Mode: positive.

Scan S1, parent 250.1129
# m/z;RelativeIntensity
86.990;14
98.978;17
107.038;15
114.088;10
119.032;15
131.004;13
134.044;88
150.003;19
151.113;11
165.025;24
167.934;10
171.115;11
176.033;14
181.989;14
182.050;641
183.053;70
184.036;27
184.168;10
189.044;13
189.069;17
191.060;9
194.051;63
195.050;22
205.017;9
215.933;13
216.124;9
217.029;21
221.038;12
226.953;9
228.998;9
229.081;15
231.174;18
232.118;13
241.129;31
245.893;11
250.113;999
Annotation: Ion C11H16N5S+, likely [M+H]+ of C11H15N5S; structure open. This scan alone may not settle the call. Estimated probability 0.74. tR 3.9 min.
Candidates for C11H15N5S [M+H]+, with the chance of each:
- N-(3-methylbut-2-enyl)-2-methylsulfanyl-7H-purin-6-amine, CSc1nc(NCC=C(C)C)c2[nH]cnc2n1 (10%)
- 2-cyclopentylsulfanyl-9-methylpurin-6-amine, Cn1cnc2c(N)nc(SC3CCCC3)nc21 (3%)
- something else (87%)
Peak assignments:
- 182.050 = C6H8N5S+
- 250.113 = C11H16N5S+ precursor

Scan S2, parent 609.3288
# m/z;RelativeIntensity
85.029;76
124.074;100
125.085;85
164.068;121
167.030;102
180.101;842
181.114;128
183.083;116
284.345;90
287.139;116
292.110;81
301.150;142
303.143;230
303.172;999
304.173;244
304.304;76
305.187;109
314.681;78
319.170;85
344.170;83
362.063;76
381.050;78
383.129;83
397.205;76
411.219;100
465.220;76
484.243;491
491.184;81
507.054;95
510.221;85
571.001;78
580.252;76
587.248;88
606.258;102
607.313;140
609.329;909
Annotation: Best ion formula, uncertain: C33H45N4O7+. Likely class: Tetrapyrroles and derivatives. Estimated probability 0.71. tR 3.9 min.
Candidates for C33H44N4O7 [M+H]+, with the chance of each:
- CCC1C(=O)NC(Cc2[nH]c(Cc3[nH]c(C=C4NC(=O)C(C)C4CC)c(C)c3CCC(=O)O)c(CCC(=O)O)c2C)C1=CO (4%)
- CC=C1C(=O)NC(Cc2[nH]c(Cc3[nH]c(C=C4C(CC)C(C)C5(O)ON45)c(C)c3CCC(=O)O)c(CCC(=O)O)c2C)C1C (3%)
- CCC1=C(C)C(O)(Cc2[nH]c(Cc3[nH]c(C=C4NC(=O)C(C)C4CC)c(C)c3CCC(=O)O)c(CCC(=O)O)c2C)NC1=O (3%)
- something else (90%)
Peak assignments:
- 167.030 = C3H7N2O6+
- 180.101 = C10H14NO2+
- 287.139 = C16H19N2O3+
- 301.150 = C12H21N4O5+
- 303.143 = C14H23O7+
- 303.172 = C20H21N3+•
- 305.187 = C20H23N3+•
- 319.170 = C22H23O2+
- 344.170 = C16H26NO7+
- 484.243 = C26H34N3O6+
- 510.221 = C27H32N3O7+
- 609.329 = C33H45N4O7+ precursor

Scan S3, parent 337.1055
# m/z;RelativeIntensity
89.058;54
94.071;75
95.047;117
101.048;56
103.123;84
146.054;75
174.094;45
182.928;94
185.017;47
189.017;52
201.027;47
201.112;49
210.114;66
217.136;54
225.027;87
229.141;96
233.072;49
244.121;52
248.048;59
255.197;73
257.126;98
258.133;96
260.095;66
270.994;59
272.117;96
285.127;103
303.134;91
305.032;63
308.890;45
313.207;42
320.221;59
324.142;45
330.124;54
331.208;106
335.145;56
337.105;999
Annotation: Best ion formula, uncertain: C18H18NaO5+. Another ion of the same compound would help confirm this. tR 3.3 min.

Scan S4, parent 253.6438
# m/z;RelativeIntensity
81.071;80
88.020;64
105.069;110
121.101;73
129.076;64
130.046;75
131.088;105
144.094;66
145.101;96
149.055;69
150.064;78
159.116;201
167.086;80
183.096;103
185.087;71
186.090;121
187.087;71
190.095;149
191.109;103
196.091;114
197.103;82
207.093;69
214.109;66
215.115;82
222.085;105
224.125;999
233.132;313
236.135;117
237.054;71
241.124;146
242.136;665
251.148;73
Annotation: Formula: undetermined. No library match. tR 3.9 min.

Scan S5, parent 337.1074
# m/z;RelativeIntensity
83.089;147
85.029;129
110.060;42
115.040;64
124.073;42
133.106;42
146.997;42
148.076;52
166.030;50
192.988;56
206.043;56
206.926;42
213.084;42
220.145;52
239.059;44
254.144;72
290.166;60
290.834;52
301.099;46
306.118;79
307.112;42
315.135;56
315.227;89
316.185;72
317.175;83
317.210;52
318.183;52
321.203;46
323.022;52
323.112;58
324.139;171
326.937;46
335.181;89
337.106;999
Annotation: Fragments with one fitting formula: 110.060 C6H8NO+, 85.029 C4H5O2+. Formula: undetermined. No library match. tR 3.7 min.

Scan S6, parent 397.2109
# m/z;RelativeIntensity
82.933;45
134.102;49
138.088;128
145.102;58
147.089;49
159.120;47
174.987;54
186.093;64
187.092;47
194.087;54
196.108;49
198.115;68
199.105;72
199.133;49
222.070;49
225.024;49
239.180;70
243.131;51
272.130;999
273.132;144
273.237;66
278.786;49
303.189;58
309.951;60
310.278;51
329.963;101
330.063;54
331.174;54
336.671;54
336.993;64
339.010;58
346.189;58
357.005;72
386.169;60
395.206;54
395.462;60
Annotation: Ion formula C23H29N2O4+; adduct and structure open. This scan alone may not settle the call. tR 3.8 min.

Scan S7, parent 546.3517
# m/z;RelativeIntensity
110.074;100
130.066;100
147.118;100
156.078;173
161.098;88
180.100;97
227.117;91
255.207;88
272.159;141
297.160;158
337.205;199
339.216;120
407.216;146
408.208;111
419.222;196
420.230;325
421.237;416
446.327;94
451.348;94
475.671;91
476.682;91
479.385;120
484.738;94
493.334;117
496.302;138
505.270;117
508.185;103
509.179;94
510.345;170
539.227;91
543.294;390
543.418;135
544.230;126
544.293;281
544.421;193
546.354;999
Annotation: Best ion formula, uncertain: C30H48N3O6+. This scan alone may not settle the call. tR 3.7 min.

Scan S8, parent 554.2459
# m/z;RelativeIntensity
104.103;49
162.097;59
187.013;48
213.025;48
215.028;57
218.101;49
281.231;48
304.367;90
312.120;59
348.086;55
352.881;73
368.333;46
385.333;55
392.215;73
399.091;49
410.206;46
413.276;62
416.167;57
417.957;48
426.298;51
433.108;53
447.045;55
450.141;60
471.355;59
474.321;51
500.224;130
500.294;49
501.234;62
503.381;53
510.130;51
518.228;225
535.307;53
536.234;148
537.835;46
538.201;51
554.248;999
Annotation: Losses from the precursor: H2O to 536.234. Candidate ion formulas, none certain: C27H35F3N3O6+ (59% of fragment height). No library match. tR 3.8 min.

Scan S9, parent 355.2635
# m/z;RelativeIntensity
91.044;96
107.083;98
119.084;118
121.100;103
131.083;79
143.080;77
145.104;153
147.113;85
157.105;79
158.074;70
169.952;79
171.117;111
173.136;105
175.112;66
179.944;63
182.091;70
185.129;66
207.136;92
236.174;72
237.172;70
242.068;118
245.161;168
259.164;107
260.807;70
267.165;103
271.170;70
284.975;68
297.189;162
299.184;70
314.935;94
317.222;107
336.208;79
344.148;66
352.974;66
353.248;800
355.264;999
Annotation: Best ion formula, uncertain: C24H35O2+. tR 3.7 min.

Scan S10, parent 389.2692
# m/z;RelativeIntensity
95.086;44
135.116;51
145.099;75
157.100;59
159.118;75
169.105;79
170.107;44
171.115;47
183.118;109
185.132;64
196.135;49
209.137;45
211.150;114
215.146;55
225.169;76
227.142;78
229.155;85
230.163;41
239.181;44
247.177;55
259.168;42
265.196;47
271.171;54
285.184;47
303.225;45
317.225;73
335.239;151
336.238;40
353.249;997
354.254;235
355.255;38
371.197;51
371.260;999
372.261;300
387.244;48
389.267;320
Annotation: Ion formula C24H37O4+; adduct and structure open. This scan alone may not settle the call. tR 3.6 min.

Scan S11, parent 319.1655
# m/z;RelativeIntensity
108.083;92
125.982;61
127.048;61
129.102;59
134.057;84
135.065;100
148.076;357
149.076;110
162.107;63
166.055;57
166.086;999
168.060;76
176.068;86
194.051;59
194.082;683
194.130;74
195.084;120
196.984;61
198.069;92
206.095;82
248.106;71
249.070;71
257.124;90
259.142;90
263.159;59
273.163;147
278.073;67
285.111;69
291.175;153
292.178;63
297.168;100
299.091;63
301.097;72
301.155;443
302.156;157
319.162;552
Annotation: Losses from the precursor: H2O to 301.155. Candidate ion formulas, none certain: C17H23N2O4+ (48% of fragment height). If right, neutral C17H22N2O4, [M+H]+. Assuming C17H23N2O4+: peaks explained: 301.155 C17H21N2O3+, 248.106 C17H14NO+, 194.082 C10H12NO3+, 166.086 C9H12NO2+, 148.076 C9H10NO+, 135.065 C5H11O4+, 129.102 C6H13N2O+, 125.982 C4NO4+. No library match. tR 3.3 min.

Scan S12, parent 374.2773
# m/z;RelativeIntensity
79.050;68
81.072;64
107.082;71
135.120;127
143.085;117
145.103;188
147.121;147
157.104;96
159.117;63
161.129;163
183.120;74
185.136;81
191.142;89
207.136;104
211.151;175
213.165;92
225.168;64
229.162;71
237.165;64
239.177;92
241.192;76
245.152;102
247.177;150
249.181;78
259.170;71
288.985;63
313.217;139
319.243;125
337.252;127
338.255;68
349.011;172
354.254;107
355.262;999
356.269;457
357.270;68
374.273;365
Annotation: Fragments with one fitting formula: 159.117 C12H15+, 143.085 C11H11+. Formula: undetermined. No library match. tR 3.7 min.

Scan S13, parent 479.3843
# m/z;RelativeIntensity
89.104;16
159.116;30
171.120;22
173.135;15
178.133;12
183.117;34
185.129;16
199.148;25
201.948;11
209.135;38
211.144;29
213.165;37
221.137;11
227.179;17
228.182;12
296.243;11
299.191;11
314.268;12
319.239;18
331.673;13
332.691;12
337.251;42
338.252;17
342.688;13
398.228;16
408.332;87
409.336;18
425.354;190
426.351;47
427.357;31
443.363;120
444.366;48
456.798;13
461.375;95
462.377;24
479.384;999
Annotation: [M+H]+ of C28H50N2O4; probably Putrescine-CA, CC(CCC(=O)NCCCCN)C1CCC2C3C(O)CC4CC(O)CCC4(C)C3CC(O)C12C or a near isomer. Likely class: Steroids and steroid derivatives. Estimated probability 0.86. tR 3.8 min.
Candidates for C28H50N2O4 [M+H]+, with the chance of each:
- Putrescine-CA, CC(CCC(=O)NCCCCN)C1CCC2C3C(O)CC4CC(O)CCC4(C)C3CC(O)C12C (46%)
- CC(CCC(=O)NCCCCN)C1CCC2C3C(O)C(O)C4CC(O)CCC4(C)C3CCC12C (in silico) (3%)
- something else (51%)
Peak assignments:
- 159.116 = C12H15+
- 183.117 = C14H15+
- 185.129 = C9H17N2O2+
- 199.148 = C15H19+
- 211.144 = C11H19N2O2+
- 227.179 = C17H23+
- 314.268 = C18H36NO3+
- 319.239 = C19H31N2O2+
- 425.354 = C28H45N2O+
- 443.363 = C28H47N2O2+
- 461.375 = C28H49N2O3+
- 479.384 = C28H51N2O4+ precursor

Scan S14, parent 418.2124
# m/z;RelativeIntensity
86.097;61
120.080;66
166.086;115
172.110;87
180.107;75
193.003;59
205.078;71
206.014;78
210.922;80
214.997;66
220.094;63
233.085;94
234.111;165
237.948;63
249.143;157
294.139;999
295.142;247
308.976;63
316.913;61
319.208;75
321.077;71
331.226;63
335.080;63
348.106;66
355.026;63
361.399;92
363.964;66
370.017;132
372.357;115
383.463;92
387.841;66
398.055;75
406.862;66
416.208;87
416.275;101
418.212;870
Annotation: Best ion formula, uncertain: C25H28N3O3+. Estimated probability 0.66. tR 3.4 min.
Peak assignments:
- 86.097 = C5H12N+
- 166.086 = C9H12NO2+
- 294.139 = C23H18+•

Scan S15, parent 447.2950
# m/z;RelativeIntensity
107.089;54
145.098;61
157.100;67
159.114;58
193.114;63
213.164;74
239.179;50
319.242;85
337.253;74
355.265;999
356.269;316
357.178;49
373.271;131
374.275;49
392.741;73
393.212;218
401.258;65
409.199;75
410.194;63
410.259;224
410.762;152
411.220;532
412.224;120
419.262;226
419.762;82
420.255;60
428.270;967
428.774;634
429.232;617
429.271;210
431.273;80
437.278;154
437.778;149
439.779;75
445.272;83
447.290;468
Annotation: Best ion formula, uncertain: C21H44NaO8+. Another ion of the same compound would help confirm this. Some main peaks are unassigned, so the spectrum may be mixed. tR 3.9 min.

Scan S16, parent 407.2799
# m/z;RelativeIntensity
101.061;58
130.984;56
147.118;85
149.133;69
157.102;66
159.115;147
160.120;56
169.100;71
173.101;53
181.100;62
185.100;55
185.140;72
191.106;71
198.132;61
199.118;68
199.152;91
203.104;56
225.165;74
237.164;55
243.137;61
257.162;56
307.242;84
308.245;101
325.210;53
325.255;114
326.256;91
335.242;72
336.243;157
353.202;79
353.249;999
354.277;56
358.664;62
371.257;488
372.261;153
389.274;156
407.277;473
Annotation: Ion C24H39O5+, likely [M+H]+ of C24H38O5; structure open. Likely class: Steroids and steroid derivatives. Estimated probability 0.73. tR 3.6 min.
Candidates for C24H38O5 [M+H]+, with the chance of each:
- 3-alpha-7-beta-12-keto, CC(CCC(=O)O)C1CCC2C3C(O)CC4CC(O)CCC4(C)C3CC(=O)C12C (10%)
- 7-Ketodeoxycholic acid, CC(CCC(=O)O)C1CCC2C3C(=O)CC4CC(O)CCC4(C)C3CC(O)C12C (9%)
- 3alpha,9alpha-Dihydroxy-11-oxo-5beta-cholan-24-oic Acid, CC(CCC(=O)O)C1CCC2C3CCC4CC(O)CCC4(C)C3(O)C(=O)CC12C (6%)
- something else (75%)
Peak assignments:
- 149.133 = C11H17+
- 157.102 = C12H13+
- 181.100 = C14H13+
- 191.106 = C12H15O2+
- 307.242 = C23H31+
- 353.249 = C24H33O2+
- 371.257 = C24H35O3+
- 407.277 = C24H39O5+ precursor

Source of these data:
Organism or sample type: Homo sapiens
Acquired on: impact
Study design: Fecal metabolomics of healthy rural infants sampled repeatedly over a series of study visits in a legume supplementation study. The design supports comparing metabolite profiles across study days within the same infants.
Time: day 0
Clinical group: healthy
Extract: ethanol-water (9:1)
Method: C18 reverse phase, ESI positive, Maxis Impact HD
Material: feces
Data set: Malawi Legume Study
